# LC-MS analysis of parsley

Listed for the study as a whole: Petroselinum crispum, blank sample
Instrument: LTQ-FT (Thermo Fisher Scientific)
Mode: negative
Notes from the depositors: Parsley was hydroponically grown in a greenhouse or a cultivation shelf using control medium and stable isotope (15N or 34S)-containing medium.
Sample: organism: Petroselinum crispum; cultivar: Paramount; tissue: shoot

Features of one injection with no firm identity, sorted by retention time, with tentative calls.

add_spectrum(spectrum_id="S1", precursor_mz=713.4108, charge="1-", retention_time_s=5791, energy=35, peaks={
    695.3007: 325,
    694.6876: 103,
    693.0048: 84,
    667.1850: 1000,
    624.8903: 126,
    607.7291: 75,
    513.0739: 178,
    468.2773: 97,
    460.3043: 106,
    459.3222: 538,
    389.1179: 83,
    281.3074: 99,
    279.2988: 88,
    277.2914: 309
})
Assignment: Ion formula probably C37H61O13-. A better scan would help confirm this. Some main peaks are unassigned, so the spectrum may be mixed.

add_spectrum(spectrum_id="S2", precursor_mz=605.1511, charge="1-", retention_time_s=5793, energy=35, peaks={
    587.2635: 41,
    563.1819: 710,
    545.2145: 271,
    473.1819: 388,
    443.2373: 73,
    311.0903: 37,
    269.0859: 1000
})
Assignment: Ion formula probably C28H29O15-. A better scan would help confirm this.

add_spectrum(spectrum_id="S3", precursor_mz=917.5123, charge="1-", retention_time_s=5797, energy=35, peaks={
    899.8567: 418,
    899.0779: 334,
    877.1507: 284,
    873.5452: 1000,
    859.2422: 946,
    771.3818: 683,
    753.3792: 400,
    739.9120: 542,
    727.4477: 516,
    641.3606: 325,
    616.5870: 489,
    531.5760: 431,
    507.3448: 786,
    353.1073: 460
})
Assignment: Ion formula probably C46H77O18-. A better scan would help confirm this. Some main peaks are unassigned, so the spectrum may be mixed.

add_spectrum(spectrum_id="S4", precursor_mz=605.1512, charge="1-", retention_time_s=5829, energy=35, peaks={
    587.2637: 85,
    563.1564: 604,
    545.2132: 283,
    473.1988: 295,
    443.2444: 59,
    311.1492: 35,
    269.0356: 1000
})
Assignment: Ion formula probably C28H29O15-. A better scan would help confirm this. Some main peaks are unassigned, so the spectrum may be mixed.

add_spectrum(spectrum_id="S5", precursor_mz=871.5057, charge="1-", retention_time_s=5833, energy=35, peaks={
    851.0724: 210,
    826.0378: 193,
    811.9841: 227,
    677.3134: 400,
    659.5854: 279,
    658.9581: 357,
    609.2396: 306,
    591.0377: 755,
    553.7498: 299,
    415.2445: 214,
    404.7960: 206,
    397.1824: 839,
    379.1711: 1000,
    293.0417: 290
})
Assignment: Ion formula probably C45H75O16-. Some main peaks are unassigned, so the spectrum may be mixed.

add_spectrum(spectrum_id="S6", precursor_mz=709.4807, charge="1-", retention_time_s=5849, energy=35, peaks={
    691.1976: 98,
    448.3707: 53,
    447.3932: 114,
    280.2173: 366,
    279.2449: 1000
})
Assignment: Likely CCCCCC=CCC=CCCCCCCCC(=O)OCC(COP(=O)(O)OC)OC(=O)CCCCCCCC=CCC=CCCCCC or a close isomer (C40H71O8P, [M-H]-). Likely class: Glycerophospholipids. A better scan would help confirm this.

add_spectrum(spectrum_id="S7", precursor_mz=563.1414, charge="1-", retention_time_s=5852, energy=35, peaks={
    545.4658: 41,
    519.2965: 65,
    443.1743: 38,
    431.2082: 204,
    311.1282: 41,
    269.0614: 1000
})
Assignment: Ion formula probably C26H27O14-. A better scan would help confirm this.

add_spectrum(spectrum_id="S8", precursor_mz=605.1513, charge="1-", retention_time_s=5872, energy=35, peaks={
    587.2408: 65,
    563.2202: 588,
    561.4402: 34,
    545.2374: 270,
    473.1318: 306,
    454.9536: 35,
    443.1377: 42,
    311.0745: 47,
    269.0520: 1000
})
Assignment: Ion formula probably C28H29O15-. A better scan would help confirm this.

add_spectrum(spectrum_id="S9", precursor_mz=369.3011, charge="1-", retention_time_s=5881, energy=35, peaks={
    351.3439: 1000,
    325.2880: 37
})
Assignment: Ion formula probably C22H41O4-. A better scan would help confirm this. Some main peaks are unassigned, so the spectrum may be mixed.

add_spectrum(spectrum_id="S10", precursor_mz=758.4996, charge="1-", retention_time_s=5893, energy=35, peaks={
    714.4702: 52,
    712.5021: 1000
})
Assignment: Ion formula probably C40H73NO10P-.

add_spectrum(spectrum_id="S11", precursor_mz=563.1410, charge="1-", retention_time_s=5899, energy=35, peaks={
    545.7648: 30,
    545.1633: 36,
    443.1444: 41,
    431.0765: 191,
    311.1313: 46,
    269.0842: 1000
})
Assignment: Ion formula probably C26H27O14-. A better scan would help confirm this.

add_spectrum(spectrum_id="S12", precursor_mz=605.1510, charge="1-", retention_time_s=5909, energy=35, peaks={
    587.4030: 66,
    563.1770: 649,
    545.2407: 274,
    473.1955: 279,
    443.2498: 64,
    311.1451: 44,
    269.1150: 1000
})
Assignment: Ion formula probably C28H29O15-. A better scan would help confirm this. Some main peaks are unassigned, so the spectrum may be mixed.

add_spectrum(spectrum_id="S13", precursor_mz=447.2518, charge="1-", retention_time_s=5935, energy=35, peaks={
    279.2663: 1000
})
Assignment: Ion formula C22H40O7P-; adduct and structure open. A better scan would help confirm this. Some main peaks are unassigned, so the spectrum may be mixed.

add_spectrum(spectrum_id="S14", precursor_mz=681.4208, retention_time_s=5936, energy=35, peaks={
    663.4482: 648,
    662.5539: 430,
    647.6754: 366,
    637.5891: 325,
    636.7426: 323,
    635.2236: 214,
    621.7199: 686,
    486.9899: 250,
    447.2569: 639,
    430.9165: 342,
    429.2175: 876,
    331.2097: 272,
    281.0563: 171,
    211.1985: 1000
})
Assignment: Ion formula probably C37H61O11-. A better scan would help confirm this. Some main peaks are unassigned, so the spectrum may be mixed.

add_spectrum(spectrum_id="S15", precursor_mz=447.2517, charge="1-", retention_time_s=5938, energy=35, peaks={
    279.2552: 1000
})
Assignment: Ion formula C22H40O7P-; adduct and structure open. A better scan would help confirm this.

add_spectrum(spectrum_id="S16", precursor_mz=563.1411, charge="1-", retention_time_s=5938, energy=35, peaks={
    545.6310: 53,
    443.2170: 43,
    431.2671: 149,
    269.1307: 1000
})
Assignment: Ion formula C26H27O14-; adduct and structure open. A better scan would help confirm this. Some main peaks are unassigned, so the spectrum may be mixed.

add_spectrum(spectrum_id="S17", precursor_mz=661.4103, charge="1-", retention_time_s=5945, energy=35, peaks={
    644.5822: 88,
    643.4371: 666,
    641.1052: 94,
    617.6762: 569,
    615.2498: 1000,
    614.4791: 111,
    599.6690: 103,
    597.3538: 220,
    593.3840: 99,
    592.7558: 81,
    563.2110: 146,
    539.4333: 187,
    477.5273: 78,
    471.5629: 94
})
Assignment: Ion formula probably C41H57O7-. A better scan would help confirm this. Some main peaks are unassigned, so the spectrum may be mixed.

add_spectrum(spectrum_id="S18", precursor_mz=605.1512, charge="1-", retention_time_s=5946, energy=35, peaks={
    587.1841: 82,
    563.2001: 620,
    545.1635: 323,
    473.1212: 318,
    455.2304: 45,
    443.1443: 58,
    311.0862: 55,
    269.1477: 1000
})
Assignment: Ion formula probably C28H29O15-. A better scan would help confirm this. Some main peaks are unassigned, so the spectrum may be mixed.

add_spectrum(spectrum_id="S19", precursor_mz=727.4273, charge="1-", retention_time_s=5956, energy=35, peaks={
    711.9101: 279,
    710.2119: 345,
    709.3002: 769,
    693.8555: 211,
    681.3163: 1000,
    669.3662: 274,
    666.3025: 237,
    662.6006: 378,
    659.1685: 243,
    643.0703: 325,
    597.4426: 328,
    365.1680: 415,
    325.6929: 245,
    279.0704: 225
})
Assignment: Ion formula probably C38H63O13-. This ion alone may not settle the call. Some main peaks are unassigned, so the spectrum may be mixed.

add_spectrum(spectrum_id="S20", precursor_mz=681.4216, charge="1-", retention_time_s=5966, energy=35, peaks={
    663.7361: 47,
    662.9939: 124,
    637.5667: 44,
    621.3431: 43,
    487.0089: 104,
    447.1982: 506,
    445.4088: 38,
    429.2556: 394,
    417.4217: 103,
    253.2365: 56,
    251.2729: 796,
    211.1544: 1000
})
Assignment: Ion formula probably C37H61O11-. A better scan would help confirm this. Some main peaks are unassigned, so the spectrum may be mixed.

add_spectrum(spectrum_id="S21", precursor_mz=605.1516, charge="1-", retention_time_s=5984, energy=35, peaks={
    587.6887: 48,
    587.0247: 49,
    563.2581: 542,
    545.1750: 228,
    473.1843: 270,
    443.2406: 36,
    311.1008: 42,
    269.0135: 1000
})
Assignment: Ion formula probably C28H29O15-. A better scan would help confirm this.

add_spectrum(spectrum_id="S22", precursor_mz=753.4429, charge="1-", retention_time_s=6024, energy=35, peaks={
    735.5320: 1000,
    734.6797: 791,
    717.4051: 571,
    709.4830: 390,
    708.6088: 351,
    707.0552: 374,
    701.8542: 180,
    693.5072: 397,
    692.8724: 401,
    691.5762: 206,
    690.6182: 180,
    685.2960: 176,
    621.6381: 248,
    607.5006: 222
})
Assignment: Ion formula probably C40H65O13-. Some main peaks are unassigned, so the spectrum may be mixed.

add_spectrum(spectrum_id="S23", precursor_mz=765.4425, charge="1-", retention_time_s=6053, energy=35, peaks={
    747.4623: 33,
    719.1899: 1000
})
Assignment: Ion formula probably C41H65O13-. A better scan would help confirm this. Some main peaks are unassigned, so the spectrum may be mixed.

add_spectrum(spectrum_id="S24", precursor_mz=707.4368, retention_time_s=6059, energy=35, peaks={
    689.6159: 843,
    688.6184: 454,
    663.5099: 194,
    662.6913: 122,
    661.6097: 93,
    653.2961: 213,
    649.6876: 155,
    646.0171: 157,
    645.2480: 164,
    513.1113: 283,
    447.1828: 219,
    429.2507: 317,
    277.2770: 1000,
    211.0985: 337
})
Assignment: Ion formula probably C39H63O11-. Some main peaks are unassigned, so the spectrum may be mixed.

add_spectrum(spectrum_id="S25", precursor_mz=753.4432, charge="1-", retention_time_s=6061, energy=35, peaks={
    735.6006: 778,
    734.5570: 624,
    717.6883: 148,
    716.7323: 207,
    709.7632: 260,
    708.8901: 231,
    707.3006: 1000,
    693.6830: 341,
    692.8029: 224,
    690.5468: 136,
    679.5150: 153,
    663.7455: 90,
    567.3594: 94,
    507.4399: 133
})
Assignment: Ion formula probably C40H65O13-. Some main peaks are unassigned, so the spectrum may be mixed.

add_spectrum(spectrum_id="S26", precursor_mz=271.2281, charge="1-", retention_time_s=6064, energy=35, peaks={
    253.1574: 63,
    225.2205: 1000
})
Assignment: Ion formula C16H31O3-; adduct and structure open. A better scan would help confirm this.

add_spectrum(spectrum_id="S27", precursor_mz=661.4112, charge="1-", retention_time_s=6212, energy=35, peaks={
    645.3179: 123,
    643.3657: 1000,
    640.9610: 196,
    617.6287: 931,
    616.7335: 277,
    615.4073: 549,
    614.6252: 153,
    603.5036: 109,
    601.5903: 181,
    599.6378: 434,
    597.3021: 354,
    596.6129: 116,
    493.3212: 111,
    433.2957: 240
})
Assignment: Losses from the precursor: CH2O2 to 615.4073. Ion formula probably C41H57O7-. Some main peaks are unassigned, so the spectrum may be mixed.

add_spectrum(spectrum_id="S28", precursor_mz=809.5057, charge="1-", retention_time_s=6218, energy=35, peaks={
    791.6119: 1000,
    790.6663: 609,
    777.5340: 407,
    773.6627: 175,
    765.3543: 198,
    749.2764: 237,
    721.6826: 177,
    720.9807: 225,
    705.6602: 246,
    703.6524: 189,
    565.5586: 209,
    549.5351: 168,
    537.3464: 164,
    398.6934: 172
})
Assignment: Ion formula probably C44H73O13-. Some main peaks are unassigned, so the spectrum may be mixed.

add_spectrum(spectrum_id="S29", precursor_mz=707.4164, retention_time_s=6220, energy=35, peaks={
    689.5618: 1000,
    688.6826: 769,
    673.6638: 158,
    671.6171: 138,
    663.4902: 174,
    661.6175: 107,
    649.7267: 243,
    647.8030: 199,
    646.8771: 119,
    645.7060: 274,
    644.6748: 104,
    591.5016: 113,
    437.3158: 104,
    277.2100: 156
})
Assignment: Ion formula probably C42H59O9-. This ion alone may not settle the call. Some main peaks are unassigned, so the spectrum may be mixed.

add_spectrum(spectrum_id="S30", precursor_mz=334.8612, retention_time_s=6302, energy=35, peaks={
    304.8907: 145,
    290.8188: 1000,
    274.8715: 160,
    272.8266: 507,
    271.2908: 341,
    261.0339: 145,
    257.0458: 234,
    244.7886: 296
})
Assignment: Reads as inorganic or metal-containing ion. The spectrum may be mixed.

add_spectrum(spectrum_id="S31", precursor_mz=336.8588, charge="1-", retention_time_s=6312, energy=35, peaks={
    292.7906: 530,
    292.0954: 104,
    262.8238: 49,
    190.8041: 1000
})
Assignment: Reads as inorganic or metal-containing ion.
